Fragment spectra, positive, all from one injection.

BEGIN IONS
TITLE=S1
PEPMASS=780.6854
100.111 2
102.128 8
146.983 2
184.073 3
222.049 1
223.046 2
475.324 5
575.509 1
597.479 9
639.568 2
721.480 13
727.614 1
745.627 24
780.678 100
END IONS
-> Small ions: 102.128 C6H16N+, 100.111 C6H14N+. Retention 8.7 min.

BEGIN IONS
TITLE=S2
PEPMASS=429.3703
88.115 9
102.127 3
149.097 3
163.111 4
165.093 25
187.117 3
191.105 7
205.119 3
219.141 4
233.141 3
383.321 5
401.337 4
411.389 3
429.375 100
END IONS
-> Composition C29H49O2+; not identified further. This scan alone may not settle the call. Retention 8.8 min.

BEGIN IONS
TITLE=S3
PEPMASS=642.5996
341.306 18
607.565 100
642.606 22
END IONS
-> Ion formula probably C39H80NO5+. Retention 8.8 min.
Peaks:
m/z 642.606 C39H80NO5+ (precursor)
m/z 607.565 C39H75O4+ loss of H2O + NH3
m/z 341.306 C21H41O3+

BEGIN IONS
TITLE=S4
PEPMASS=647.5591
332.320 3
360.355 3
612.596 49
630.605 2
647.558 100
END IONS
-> Ion formula probably C39H76NaO5+. Retention 8.8 min.

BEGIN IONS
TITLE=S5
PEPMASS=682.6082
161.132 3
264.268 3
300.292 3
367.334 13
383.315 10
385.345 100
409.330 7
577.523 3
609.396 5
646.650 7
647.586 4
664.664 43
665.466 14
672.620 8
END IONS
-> Ion formula probably C45H80NO3+. Estimated probability 0.68. Retention 8.9 min.
Peaks:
m/z 385.345 C27H45O+
m/z 367.334 C27H43+
Chance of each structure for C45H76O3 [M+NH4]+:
24-hydroxycholesterol 3-linoleoate, CCCCCC=CCC=CCCCCCCCC(=O)OC1CCC2(C)C(=CCC3C2CCC2(C)C(C(C)CCC(O)C(C)C)CCC32)C1 45%
none of these 55%

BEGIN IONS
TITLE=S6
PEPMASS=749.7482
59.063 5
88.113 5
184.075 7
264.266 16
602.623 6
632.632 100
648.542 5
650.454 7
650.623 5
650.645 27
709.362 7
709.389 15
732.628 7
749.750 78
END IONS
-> Ranked ion formulas (unconfirmed): C48H97N2O3+, score 0.29. Retention 8.9 min.

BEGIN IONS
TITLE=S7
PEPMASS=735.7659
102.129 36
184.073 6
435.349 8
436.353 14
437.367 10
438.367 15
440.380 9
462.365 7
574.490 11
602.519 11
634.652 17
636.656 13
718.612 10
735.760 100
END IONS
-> Small ions: 102.129 C6H16N+. Retention 9.0 min.

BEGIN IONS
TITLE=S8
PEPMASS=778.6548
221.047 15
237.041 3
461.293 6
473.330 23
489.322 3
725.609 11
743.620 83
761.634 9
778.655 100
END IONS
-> Ion formula probably C47H88NO7+. The call may need more than this one scan. Estimated probability 0.51. Retention 9.0 min.
Peaks:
m/z 778.655 C47H88NO7+ (precursor)
m/z 761.634 C47H85O7+ loss of NH3
m/z 743.620 C47H83O6+ loss of H2O + NH3
m/z 725.609 C47H81O5+ loss of 2 H2O + NH3

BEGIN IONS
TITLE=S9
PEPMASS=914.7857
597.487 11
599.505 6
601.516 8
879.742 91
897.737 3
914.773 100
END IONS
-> Ion formula probably C57H104NO7+. Retention 9.1 min.
Peaks:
m/z 914.773 C57H104NO7+ (precursor)
m/z 879.742 C57H99O6+ loss of H2O + NH3
m/z 599.505 C39H67O4+
m/z 597.487 C39H65O4+

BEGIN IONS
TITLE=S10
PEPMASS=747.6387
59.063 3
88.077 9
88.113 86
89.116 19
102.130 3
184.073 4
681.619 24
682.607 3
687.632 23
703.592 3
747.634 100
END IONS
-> Ion formula probably C49H83N2O3+. Another ion of the same compound would help confirm this. Estimated probability 0.79. Retention 9.2 min.
Peaks:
m/z 747.634 C49H83N2O3+ (precursor)
m/z 687.632 C48H81NO+•
m/z 681.619 C46H81O3+ loss of C3H2N2
m/z 88.113 C5H14N+
m/z 88.077 C4H10NO+

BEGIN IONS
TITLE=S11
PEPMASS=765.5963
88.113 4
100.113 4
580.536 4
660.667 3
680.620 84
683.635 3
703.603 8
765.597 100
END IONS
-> Ion formula probably C47H82NaO6+. Another ion of the same compound would help confirm this. Retention 9.2 min.

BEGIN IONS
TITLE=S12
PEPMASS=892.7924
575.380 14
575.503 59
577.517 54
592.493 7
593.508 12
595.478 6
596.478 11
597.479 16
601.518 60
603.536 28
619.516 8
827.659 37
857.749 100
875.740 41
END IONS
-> Composition C55H106NO7+; not identified further. Retention 9.4 min.

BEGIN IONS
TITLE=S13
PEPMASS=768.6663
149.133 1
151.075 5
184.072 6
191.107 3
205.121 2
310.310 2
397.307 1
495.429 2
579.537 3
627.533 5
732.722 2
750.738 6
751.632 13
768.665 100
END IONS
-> Small ions: 149.133 C11H17+. Retention 9.5 min.

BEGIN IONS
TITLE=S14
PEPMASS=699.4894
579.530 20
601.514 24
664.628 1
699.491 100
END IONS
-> Likely the lipid PA 34:0 (C37H73O8P, [M+Na]+). Estimated probability 0.87. Retention 9.5 min.
Peaks:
m/z 699.491 C37H73NaO8P+ (precursor)
m/z 601.514 C37H70NaO4+ loss of H3PO4
m/z 579.530 C35H72NaO4+

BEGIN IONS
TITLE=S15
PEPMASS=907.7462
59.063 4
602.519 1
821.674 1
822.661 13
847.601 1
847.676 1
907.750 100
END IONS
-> Ion formula probably C57H99N2O6+. Another ion of the same compound would help confirm this. Estimated probability 0.68. Retention 9.7 min.
Peaks:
m/z 907.750 C57H99N2O6+ (precursor)
m/z 822.661 C52H88NO6+ loss of C5H11N
m/z 821.674 C52H89N2O5+ loss of C5H10O

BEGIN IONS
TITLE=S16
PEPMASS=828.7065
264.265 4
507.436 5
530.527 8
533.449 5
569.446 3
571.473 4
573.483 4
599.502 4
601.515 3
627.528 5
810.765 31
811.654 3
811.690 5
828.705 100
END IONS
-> Ion formula probably C52H94NO6+. Retention 9.7 min.

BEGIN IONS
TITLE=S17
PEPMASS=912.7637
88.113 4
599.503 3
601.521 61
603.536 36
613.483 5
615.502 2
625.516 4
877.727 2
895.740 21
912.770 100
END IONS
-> Ion formula probably C57H102NO7+. Retention 9.8 min.
Peaks:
m/z 912.770 C57H102NO7+ (precursor)
m/z 895.740 C57H99O7+ loss of NH3
m/z 625.516 C41H69O4+
m/z 613.483 C39H65O5+
m/z 603.536 C39H71O4+
m/z 601.521 C39H69O4+
m/z 599.503 C39H67O4+

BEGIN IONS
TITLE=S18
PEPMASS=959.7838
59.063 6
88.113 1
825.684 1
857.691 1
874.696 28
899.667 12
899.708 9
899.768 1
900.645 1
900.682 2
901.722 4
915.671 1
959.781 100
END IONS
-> Ion formula probably C61H103N2O6+. Another ion of the same compound would help confirm this. Estimated probability 0.65. Retention 9.8 min.
Peaks:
m/z 959.781 C61H103N2O6+ (precursor)
m/z 901.722 C58H95NO6+•
m/z 899.708 C59H95O6+ loss of C2H8N2
m/z 874.696 C56H92NO6+ loss of C5H11N
m/z 857.691 C59H89N2O2+
m/z 88.113 C5H14N+

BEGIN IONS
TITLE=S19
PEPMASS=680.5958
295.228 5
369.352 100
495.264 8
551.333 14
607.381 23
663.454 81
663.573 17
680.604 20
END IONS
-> Composition C45H78NO3+; not identified further. This scan alone may not settle the call. Retention 10.0 min.

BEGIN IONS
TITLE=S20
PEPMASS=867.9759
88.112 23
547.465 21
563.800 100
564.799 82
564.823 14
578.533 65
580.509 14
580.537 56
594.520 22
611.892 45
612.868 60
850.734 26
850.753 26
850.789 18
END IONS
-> Small ions: 88.112 C5H14N+. Retention 10.0 min.

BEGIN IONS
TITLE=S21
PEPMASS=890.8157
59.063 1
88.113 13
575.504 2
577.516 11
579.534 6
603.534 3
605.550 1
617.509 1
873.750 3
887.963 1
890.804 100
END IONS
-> Composition C56H108NO6+; not identified further. Likely class: Glycerolipids. Estimated probability 1.00. Retention 10.1 min.
Peaks:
m/z 605.550 C39H73O4+
m/z 603.534 C39H71O4+
m/z 579.534 C37H71O4+
m/z 577.516 C37H69O4+
m/z 575.504 C37H67O4+

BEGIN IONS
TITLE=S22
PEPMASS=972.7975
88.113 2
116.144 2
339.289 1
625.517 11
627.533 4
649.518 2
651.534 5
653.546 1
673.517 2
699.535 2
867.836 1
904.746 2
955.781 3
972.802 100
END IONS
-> Ion formula probably C63H106NO6+. Estimated probability 0.89. Retention 10.2 min.
Peaks:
m/z 972.802 C63H106NO6+ (precursor)
m/z 955.781 C63H103O6+ loss of NH3
m/z 699.535 C47H71O4+
m/z 673.517 C45H69O4+
m/z 651.534 C43H71O4+
m/z 649.518 C43H69O4+
m/z 627.533 C41H71O4+
m/z 625.517 C41H69O4+
m/z 339.289 C21H39O3+

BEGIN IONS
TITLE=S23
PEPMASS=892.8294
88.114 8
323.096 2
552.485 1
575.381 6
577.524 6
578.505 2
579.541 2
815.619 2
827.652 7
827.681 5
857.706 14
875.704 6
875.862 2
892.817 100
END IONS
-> Ion formula probably C56H110NO6+. This scan alone may not settle the call. Retention 10.3 min.

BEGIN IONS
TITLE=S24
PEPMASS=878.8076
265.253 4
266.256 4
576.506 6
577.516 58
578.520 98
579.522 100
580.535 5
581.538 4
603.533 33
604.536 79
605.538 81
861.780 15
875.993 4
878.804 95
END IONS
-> Ion formula probably C55H106NO6+. The selected precursor is its M+2 isotope peak. Retention 10.6 min.

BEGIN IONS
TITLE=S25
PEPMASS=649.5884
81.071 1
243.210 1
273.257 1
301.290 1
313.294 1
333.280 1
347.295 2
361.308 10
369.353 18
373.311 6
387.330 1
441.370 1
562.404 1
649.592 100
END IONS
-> Tentatively the lipid CE 18:2 (C45H76O2, [M+H]+). Estimated probability 0.57. Retention 10.7 min.
Peaks:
m/z 649.592 C45H77O2+ (precursor)
m/z 373.311 C25H41O2+
m/z 369.353 C27H45+
m/z 347.295 C23H39O2+
m/z 333.280 C22H37O2+
m/z 301.290 C22H37+
m/z 273.257 C20H33+
m/z 243.210 C18H27+

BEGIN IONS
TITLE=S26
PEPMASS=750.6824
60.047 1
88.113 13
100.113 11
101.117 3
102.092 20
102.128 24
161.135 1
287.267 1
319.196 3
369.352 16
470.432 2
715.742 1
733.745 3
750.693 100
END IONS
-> Small ions: 102.128 C6H16N+, 102.092 C5H12NO+, 100.113 C6H14N+, 88.113 C5H14N+. Retention 10.7 min.

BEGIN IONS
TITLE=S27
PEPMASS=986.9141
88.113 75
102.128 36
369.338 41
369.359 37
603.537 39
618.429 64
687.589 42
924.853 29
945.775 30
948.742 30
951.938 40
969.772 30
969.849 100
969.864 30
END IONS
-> Ion formula probably C63H120NO6+. Retention 10.9 min.

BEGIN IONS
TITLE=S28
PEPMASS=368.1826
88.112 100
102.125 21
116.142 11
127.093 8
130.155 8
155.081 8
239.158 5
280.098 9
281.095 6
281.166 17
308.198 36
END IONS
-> Ion formula probably C20H27NNaO4+. Estimated probability 0.62. Retention 10.9 min.
Peaks:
m/z 88.112 C5H14N+
Chance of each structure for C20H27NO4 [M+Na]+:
Bevantolol, COc1ccc(CCNCC(O)COc2cccc(C)c2)cc1OC 17%
none of these 83%

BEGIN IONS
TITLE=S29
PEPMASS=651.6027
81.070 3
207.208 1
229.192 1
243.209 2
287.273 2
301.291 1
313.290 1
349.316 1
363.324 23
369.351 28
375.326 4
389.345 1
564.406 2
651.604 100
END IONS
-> Tentatively the lipid CE 18:1 (C45H78O2, [M+H]+). Estimated probability 0.59. Retention 10.9 min.
Peaks:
m/z 651.604 C45H79O2+ (precursor)
m/z 375.326 C25H43O2+
m/z 369.351 C27H45+
m/z 363.324 C24H43O2+
m/z 313.290 C23H37+
m/z 301.291 C22H37+
m/z 287.273 C21H35+
m/z 81.070 C6H9+

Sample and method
Organism: Homo sapiens
Method: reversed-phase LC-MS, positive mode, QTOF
Clinical group: healthy control
Material: plasma
Treatment: rest
Data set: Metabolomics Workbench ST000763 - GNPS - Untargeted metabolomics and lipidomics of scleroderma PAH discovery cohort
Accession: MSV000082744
